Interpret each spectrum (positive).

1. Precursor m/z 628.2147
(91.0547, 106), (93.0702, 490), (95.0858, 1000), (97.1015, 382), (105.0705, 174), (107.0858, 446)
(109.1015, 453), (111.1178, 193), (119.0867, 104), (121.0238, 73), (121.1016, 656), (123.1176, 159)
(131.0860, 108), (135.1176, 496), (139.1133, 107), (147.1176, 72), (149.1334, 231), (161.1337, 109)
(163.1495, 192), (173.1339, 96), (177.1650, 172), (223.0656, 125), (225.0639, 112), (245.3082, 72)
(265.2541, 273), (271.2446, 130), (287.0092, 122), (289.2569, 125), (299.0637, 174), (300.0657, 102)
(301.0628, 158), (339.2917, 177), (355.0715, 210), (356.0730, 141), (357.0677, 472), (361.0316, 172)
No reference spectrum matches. No confident formula. Small ions: 147.1176 C11H15+, 135.1176 C10H15+, 131.0860 C10H11+, 123.1176 C9H15+, 121.1016 C9H13+, 109.1015 C8H13+, 107.0858 C8H11+, 105.0705 C8H9+, 97.1015 C7H13+, 95.0858 C7H11+, 93.0702 C7H9+, 91.0547 C7H7+. Retention time: 16.4 min.

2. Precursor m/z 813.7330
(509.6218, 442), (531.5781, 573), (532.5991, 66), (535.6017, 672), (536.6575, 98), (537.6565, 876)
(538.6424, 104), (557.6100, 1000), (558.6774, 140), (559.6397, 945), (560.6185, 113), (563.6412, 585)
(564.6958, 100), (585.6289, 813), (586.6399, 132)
Best ion formula, uncertain: C51H98NaO5+. Another ion of the same compound would help confirm this. Retention time: 28.5 min.

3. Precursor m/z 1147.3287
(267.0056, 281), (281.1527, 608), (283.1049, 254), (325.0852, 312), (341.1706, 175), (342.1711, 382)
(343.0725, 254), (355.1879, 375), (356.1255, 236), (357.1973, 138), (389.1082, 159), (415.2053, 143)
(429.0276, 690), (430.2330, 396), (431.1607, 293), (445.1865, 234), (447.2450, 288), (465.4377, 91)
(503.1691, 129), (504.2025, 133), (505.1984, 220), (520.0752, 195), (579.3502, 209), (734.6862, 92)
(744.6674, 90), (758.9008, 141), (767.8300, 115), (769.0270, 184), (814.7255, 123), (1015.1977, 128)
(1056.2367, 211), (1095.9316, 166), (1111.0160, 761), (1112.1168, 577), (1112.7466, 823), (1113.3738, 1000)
Best ion formula, uncertain: C54H60NaO26+. Retention time: 21.6 min.

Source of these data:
Species: Homo sapiens
MS platform: LTQ Orbitrap Velos
Time: 48 h
Material: cells
Strain: HEK293T
Treatment: viral protein NSP10 plasmid
Dataset: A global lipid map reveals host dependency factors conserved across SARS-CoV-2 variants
